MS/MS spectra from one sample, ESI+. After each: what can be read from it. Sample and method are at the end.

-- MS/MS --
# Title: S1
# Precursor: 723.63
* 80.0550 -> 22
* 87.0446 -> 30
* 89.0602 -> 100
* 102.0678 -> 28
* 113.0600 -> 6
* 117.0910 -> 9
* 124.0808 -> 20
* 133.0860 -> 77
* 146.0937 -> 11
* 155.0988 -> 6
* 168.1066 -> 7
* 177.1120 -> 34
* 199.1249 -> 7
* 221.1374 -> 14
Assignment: Low-mass fragments fit 133.0860 C6H13O3+, 117.0910 C6H13O2+, 113.0600 C6H9O2+, 89.0602 C4H9O2+, 87.0446 C4H7O2+. Often a marker: 133.0860 (polyethylene glycol unit), 89.0602 (polyethylene glycol unit); isomers are possible. tR 314 s.

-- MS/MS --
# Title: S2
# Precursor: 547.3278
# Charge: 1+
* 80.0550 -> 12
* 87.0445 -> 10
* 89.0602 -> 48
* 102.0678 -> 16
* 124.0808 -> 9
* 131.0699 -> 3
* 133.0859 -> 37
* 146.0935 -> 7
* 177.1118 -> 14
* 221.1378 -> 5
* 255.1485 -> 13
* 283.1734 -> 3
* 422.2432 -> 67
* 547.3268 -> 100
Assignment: Low-mass fragments fit 133.0859 C6H13O3+, 89.0602 C4H9O2+, 87.0445 C4H7O2+. Often a marker: 133.0859 (polyethylene glycol unit), 89.0602 (polyethylene glycol unit); isomers are possible. tR 315 s.

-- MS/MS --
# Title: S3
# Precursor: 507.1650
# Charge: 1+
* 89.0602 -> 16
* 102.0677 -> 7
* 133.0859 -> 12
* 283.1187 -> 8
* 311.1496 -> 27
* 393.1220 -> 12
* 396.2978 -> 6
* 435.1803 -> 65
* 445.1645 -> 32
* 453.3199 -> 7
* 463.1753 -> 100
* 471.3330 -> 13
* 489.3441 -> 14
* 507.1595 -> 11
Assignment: Low-mass fragments fit 133.0859 C6H13O3+, 89.0602 C4H9O2+. Often a marker: 89.0602 (polyethylene glycol unit); isomers are possible. tR 315 s.

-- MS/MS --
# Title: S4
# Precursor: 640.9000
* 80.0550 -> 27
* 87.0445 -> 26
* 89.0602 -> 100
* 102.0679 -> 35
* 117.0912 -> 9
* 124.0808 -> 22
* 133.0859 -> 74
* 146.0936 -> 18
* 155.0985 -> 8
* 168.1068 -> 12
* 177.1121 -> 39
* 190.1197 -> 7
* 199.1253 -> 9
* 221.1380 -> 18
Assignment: Low-mass fragments fit 133.0859 C6H13O3+, 117.0912 C6H13O2+, 89.0602 C4H9O2+, 87.0445 C4H7O2+. Often a marker: 133.0859 (polyethylene glycol unit), 89.0602 (polyethylene glycol unit); isomers are possible. tR 315 s.

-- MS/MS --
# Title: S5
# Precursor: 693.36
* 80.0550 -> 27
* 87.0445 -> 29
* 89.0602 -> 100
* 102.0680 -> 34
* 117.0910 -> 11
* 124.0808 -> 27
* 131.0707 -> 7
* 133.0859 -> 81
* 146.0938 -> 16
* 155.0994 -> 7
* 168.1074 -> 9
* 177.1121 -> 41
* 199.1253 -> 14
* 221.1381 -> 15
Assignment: Low-mass fragments fit 133.0859 C6H13O3+, 131.0707 C6H11O3+, 117.0910 C6H13O2+, 89.0602 C4H9O2+, 87.0445 C4H7O2+. Often a marker: 133.0859 (polyethylene glycol unit), 89.0602 (polyethylene glycol unit); isomers are possible. tR 315 s.

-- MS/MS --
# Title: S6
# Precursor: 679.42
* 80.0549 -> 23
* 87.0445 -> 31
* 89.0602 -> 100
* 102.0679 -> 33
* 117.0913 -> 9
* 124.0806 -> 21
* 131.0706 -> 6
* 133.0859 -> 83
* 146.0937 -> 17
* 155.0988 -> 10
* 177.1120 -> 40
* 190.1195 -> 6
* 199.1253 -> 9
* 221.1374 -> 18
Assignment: Low-mass fragments fit 133.0859 C6H13O3+, 131.0706 C6H11O3+, 117.0913 C6H13O2+, 89.0602 C4H9O2+, 87.0445 C4H7O2+. Often a marker: 133.0859 (polyethylene glycol unit), 89.0602 (polyethylene glycol unit); isomers are possible. tR 317 s.

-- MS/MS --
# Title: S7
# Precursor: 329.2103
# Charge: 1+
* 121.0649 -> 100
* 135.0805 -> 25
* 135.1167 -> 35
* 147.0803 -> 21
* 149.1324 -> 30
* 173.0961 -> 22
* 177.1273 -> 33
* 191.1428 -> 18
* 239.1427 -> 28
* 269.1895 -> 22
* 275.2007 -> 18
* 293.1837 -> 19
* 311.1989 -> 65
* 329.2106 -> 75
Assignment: Low-mass fragments fit 149.1324 C11H17+, 135.1167 C10H15+, 135.0805 C9H11O+, 121.0649 C8H9O+. tR 317 s.

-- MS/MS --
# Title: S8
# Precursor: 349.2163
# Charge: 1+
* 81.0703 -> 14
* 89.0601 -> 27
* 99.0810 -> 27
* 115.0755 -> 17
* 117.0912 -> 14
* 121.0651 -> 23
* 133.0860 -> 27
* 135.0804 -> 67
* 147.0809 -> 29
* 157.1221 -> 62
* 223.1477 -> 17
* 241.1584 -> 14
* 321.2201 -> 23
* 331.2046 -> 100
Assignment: Low-mass fragments fit 157.1221 C9H17O2+, 135.0804 C9H11O+, 133.0860 C6H13O3+, 121.0651 C8H9O+, 117.0912 C6H13O2+, 115.0755 C6H11O2+, 99.0810 C6H11O+, 89.0601 C4H9O2+, 81.0703 C6H9+. Often a marker: 133.0860 (polyethylene glycol unit), 89.0601 (polyethylene glycol unit); isomers are possible. tR 317 s.

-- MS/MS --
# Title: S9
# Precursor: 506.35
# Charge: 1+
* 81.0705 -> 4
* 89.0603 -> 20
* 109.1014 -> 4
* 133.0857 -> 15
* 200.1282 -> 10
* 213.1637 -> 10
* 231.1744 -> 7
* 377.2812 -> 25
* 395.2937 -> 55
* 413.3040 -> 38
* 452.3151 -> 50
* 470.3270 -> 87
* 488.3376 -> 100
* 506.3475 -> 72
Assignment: Low-mass fragments fit 133.0857 C6H13O3+, 89.0603 C4H9O2+. Often a marker: 133.0857 (polyethylene glycol unit), 89.0603 (polyethylene glycol unit); isomers are possible. tR 318 s.

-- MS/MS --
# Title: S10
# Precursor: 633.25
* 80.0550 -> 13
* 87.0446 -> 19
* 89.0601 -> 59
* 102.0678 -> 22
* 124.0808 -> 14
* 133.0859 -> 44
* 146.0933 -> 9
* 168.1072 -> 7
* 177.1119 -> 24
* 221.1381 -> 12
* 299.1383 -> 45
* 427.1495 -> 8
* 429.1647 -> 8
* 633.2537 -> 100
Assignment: Low-mass fragments fit 133.0859 C6H13O3+, 89.0601 C4H9O2+, 87.0446 C4H7O2+. Often a marker: 133.0859 (polyethylene glycol unit), 89.0601 (polyethylene glycol unit); isomers are possible. tR 318 s.

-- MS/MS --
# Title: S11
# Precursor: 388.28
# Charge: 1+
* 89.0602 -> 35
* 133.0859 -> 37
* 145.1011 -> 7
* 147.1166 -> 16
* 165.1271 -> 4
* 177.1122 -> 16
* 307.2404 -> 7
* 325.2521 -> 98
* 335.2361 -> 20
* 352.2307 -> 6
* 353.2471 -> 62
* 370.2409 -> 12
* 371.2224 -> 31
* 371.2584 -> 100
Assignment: Low-mass fragments fit 147.1166 C11H15+, 145.1011 C11H13+, 133.0859 C6H13O3+, 89.0602 C4H9O2+. Often a marker: 133.0859 (polyethylene glycol unit), 89.0602 (polyethylene glycol unit); isomers are possible. tR 319 s.

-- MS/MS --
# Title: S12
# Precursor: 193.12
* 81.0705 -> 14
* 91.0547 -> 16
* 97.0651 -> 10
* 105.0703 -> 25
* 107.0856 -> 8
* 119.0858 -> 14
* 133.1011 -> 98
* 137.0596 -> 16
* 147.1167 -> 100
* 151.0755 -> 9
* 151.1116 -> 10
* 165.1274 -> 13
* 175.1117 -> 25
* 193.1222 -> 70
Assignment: Low-mass fragments fit 151.1116 C10H15O+, 119.0858 C9H11+, 97.0651 C6H9O+, 81.0705 C6H9+. tR 319 s.

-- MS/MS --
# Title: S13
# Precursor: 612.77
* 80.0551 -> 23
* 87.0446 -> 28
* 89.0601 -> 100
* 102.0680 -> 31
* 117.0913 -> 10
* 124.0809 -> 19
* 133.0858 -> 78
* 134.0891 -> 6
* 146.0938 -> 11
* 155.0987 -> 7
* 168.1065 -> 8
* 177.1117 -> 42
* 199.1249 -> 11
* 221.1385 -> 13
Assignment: Low-mass fragments fit 133.0858 C6H13O3+, 117.0913 C6H13O2+, 89.0601 C4H9O2+, 87.0446 C4H7O2+. Often a marker: 133.0858 (polyethylene glycol unit), 89.0601 (polyethylene glycol unit); isomers are possible. tR 321 s.

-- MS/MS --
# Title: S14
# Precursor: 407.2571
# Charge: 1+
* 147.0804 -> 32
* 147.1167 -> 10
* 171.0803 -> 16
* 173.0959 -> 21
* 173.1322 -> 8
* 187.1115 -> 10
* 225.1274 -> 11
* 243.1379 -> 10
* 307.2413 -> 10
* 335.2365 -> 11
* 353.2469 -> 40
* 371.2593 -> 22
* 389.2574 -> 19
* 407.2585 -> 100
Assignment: Low-mass fragments fit 173.1322 C13H17+, 147.1167 C11H15+. tR 322 s.

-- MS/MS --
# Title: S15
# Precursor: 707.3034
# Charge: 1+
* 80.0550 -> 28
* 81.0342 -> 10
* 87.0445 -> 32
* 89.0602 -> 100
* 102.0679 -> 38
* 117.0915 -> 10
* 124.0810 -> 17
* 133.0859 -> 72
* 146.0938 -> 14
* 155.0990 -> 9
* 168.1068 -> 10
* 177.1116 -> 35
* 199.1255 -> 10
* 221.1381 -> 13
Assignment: Low-mass fragments fit 133.0859 C6H13O3+, 117.0915 C6H13O2+, 89.0602 C4H9O2+, 87.0445 C4H7O2+, 81.0342 C5H5O+. Often a marker: 133.0859 (polyethylene glycol unit), 89.0602 (polyethylene glycol unit); isomers are possible. tR 322 s.

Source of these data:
Source: Homo sapiens
Acquired on: Q Exactive
Study design: Fecal samples from participants of a citizen-science gut microbiome project (American Gut and UK gut) were analysed by mass spectrometry.
This injection: material: feces; method: Q Exactive
Data set: AMG SeedGrant
Tags: fecal, American gut, uk gut
Accession: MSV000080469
